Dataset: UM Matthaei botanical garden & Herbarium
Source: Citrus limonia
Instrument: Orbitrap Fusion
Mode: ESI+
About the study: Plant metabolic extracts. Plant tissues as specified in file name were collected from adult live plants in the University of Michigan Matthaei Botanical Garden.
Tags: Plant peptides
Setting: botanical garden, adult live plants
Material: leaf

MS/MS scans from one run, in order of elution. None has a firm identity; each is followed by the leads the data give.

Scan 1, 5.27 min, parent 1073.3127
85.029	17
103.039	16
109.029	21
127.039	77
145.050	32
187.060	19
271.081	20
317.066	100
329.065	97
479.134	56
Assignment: Ion C50H57O26+, likely [M+H]+ of C50H56O26; structure open.
Peak assignments: 479.134: C26H23O9+; 329.065: C17H13O7+; 317.066: C16H13O7+; 271.081: C12H15O7+; 187.060: C8H11O5+; 145.050: C6H9O4+; 127.039: C6H7O3+; 109.029: C6H5O2+; 103.039: C4H7O3+; 85.029: C4H5O2+

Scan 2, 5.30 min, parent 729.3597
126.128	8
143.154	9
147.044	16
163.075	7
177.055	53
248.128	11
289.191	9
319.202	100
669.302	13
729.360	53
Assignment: Tentative formulas, best first: C38H53N2O12+ (score 0.25, explains 91%). Low-mass fragments fit 143.154 C8H19N2+, 126.128 C8H16N+.

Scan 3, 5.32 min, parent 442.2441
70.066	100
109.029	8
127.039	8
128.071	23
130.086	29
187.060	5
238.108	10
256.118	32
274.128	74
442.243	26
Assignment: Tentative composition C22H36NO8+.
Peak assignments: 442.243: C22H36NO8+ (precursor); 274.128: C12H20NO6+; 256.118: C12H18NO5+; 238.108: C12H16NO4+; 187.060: C8H11O5+; 130.086: C6H12NO2+; 128.071: C6H10NO2+; 127.039: C6H7O3+; 109.029: C6H5O2+; 70.066: C4H8N+
